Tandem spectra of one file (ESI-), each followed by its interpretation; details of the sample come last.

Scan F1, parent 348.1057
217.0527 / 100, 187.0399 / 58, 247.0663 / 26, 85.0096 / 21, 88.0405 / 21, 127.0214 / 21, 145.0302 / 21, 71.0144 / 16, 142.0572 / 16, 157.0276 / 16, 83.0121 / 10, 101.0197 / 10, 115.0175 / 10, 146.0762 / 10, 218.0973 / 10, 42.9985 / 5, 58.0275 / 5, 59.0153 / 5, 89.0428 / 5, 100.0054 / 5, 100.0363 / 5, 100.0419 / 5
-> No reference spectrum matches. No confident formula. Small ions: 100.0419 C4H6NO2-, 100.0054 C3H2NO3-, 88.0405 C3H6NO2-, 71.0144 C3H3O2-, 59.0153 C2H3O2-. Eluted at 267 s.

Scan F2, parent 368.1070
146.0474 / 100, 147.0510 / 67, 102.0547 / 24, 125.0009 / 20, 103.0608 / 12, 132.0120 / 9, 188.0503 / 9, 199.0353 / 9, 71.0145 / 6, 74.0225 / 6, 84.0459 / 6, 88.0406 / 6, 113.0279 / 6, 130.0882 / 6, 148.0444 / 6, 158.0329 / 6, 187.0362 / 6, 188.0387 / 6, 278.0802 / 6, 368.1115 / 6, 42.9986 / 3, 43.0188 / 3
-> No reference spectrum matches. No confident formula. Small ions: 102.0547 C4H8NO2-, 88.0406 C3H6NO2-, 84.0459 C4H6NO-, 71.0145 C3H3O2-. The spectrum may be mixed. Eluted at 269 s.

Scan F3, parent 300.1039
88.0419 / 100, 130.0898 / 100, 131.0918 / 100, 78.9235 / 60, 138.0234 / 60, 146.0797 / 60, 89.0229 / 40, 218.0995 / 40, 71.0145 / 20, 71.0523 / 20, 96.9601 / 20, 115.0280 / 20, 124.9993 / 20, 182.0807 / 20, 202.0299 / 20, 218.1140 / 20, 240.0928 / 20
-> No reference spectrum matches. No confident formula. Small ions: 89.0229 C3H5O3-, 88.0419 C3H6NO2-, 71.0145 C3H3O2-. Possible markers: 89.0229 (lactate). Eluted at 269 s.

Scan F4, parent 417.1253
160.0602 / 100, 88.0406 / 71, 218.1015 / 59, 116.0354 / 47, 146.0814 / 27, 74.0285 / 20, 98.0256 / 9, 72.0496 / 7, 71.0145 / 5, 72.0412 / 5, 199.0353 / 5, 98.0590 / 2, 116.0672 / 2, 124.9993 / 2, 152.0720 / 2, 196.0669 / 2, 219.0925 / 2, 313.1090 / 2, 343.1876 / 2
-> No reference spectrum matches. No confident formula. Small ions: 146.0814 C6H12NO3-, 98.0256 C4H4NO2-, 88.0406 C3H6NO2-. Eluted at 269 s.

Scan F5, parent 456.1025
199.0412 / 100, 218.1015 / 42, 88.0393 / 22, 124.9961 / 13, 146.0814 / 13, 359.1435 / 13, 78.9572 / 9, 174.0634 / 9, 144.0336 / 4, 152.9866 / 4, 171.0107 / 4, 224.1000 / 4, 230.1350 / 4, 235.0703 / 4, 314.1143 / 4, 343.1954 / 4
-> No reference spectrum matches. No confident formula. Small ions: 146.0814 C6H12NO3-, 88.0393 C3H6NO2-. Eluted at 270 s.

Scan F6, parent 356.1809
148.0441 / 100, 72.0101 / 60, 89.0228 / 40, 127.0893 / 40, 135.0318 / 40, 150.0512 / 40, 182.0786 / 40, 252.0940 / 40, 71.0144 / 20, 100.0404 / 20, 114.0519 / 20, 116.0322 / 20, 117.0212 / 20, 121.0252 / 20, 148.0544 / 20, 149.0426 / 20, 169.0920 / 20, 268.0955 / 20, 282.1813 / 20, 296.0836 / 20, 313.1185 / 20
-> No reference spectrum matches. No confident formula. Precursor loses C2H2O3 to 282.1813. Small ions: 89.0228 C3H5O3-, 72.0101 C2H2NO2-, 71.0144 C3H3O2-. Possible markers: 89.0228 (lactate). Eluted at 277 s.

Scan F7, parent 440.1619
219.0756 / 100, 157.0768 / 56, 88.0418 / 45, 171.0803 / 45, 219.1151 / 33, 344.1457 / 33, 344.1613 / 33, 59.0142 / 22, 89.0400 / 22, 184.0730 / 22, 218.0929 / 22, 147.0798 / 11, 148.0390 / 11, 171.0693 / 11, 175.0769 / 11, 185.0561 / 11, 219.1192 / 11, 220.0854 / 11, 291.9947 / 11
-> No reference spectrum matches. No confident formula. Small ions: 89.0400 C7H5-, 88.0418 C3H6NO2-, 59.0142 C2H3O2-. Eluted at 277 s.

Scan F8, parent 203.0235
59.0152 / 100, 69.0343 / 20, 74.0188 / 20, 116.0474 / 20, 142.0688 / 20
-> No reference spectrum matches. Tentative formulas, best first: C4H11O7S- (score 0.11, explains 68%). Small ions: 59.0152 C2H3O2-. The spectrum may be mixed. Eluted at 277 s.

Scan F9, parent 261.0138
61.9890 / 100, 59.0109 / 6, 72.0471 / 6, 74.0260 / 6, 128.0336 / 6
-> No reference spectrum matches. No confident formula. Small ions: 74.0260 C2H4NO2-. The spectrum may be mixed. Eluted at 279 s.

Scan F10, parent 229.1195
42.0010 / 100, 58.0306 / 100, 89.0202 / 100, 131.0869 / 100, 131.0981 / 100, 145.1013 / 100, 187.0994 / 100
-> Ion formula probably C10H17N2O4-. Some main peaks are unassigned, so the spectrum may be mixed. The spectrum may be mixed. Eluted at 280 s.

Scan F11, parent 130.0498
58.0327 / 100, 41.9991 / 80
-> Composition C5H8NO3-; not identified further. A better scan would help confirm this. Some main peaks are unassigned, so the spectrum may be mixed. The spectrum may be mixed. Eluted at 281 s.

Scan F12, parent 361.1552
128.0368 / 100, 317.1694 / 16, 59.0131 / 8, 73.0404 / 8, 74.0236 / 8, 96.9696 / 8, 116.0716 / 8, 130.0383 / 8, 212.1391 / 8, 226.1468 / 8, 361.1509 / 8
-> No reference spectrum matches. Tentative formulas, best first: C15H26N2O6P- (score 0.10, explains 92%). Small ions: 116.0716 C5H10NO2-, 74.0236 C2H4NO2-, 73.0404 C2H5N2O-, 59.0131 C2H3O2-. The spectrum may be mixed. Eluted at 282 s.

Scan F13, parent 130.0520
41.9982 / 100 <CNO->, 58.0264 / 33
-> Composition C5H8NO3-; not identified further. Likely class: Carboxylic acids and derivatives. Eluted at 283 s.

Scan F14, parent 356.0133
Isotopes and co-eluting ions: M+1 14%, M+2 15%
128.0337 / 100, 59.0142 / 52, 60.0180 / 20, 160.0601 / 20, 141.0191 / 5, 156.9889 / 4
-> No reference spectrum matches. Tentative formulas, best first: C8H11N3O11P- (score 0.29, explains 84%). Small ions: 59.0142 C2H3O2-. Eluted at 285 s.

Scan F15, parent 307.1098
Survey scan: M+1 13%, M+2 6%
91.0587 / 100 <C4H11S->, 82.0177 / 32, 83.0235 / 24 <C3H3N2O->, 137.0706 / 24 <C7H9N2O->, 229.1339 / 24 <C14H17N2O->, 41.9937 / 8, 117.0288 / 8 <C3H5N2O3->, 158.0609 / 8 <C10H8NO->, 174.0706 / 8, 180.0648 / 8 <C9H10NO3->
-> [M-H]- of C15H20N2O3S; best candidate, uncertain: benzylpenilloic acid, CC1(C)SC(CNC(=O)Cc2ccccc2)NC1C(=O)O. Eluted at 295 s.
Ranked candidates for C15H20N2O3S [M-H]-: benzylpenilloic acid, CC1(C)SC(CNC(=O)Cc2ccccc2)NC1C(=O)O: 0.53 | other: 0.47

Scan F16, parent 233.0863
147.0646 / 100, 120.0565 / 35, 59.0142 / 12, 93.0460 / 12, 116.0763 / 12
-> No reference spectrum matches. Tentative formulas, best first: C10H17O4S- (score 0.09, explains 74%). Small ions: 59.0142 C2H3O2-. Eluted at 297 s.

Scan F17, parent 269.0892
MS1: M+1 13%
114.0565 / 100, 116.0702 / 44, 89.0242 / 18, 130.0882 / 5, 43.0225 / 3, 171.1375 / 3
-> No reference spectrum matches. Tentative formulas, best first: C10H13N4O5- (score 0.81, explains 87%). If right, neutral C10H14N4O5, [M-H]-. If C10H13N4O5-: fragments: 114.0565 C5H8NO2-, 89.0242 C3H5O3-. Eluted at 298 s.

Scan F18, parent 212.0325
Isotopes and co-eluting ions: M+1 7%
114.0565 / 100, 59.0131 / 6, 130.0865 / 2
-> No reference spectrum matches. Tentative formulas, best first: C5H11NO6P- (score 0.73, explains 77%). If right, neutral C5H12NO6P, [M-H]-. If C5H11NO6P-: peaks explained: 114.0565 C5H8NO2-, 59.0131 C2H3O2-. Precursor loses H3PO4 to 114.0565. Eluted at 298 s.

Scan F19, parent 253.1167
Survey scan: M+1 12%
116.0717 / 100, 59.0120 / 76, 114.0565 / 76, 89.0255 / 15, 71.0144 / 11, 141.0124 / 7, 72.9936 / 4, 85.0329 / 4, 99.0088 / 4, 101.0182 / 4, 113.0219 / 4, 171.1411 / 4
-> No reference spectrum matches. Tentative formulas, best first: C12H17N2O4- (score 0.30, explains 79%). Small ions: 116.0717 C5H10NO2-, 114.0565 C5H8NO2-, 71.0144 C3H3O2-, 59.0120 C2H3O2-. Eluted at 299 s.

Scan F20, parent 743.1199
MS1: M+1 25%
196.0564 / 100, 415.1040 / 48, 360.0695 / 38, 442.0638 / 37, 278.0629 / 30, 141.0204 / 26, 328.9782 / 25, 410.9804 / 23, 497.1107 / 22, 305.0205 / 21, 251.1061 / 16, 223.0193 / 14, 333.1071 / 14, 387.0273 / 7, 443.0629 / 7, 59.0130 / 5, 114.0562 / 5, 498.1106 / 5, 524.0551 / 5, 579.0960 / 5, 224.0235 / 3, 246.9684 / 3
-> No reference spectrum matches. No confident formula. Small ions: 114.0562 C5H8NO2-, 59.0130 C2H3O2-. Eluted at 303 s.

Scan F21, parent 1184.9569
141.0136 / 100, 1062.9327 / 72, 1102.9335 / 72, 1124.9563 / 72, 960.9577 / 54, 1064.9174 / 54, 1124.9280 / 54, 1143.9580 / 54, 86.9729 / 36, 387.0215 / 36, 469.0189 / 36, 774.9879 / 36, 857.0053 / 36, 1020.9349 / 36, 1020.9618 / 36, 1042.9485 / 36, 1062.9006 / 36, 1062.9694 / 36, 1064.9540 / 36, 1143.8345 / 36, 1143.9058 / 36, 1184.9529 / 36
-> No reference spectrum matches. No confident formula. Precursor loses C2H4O2 to 1124.9280. The spectrum may be mixed. Eluted at 326 s.

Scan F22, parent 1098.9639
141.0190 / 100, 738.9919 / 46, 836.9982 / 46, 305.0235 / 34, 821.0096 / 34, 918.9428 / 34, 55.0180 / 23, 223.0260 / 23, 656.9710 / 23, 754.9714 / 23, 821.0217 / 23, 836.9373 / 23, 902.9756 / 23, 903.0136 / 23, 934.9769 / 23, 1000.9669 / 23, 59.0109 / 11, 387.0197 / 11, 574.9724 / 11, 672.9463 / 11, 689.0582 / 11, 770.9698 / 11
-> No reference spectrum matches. No confident formula. Small ions: 55.0180 C3H3O-. Eluted at 327 s.

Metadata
Source: Homo sapiens
Acquired on: ABI Sciex 6600 TripleTOF
Preparation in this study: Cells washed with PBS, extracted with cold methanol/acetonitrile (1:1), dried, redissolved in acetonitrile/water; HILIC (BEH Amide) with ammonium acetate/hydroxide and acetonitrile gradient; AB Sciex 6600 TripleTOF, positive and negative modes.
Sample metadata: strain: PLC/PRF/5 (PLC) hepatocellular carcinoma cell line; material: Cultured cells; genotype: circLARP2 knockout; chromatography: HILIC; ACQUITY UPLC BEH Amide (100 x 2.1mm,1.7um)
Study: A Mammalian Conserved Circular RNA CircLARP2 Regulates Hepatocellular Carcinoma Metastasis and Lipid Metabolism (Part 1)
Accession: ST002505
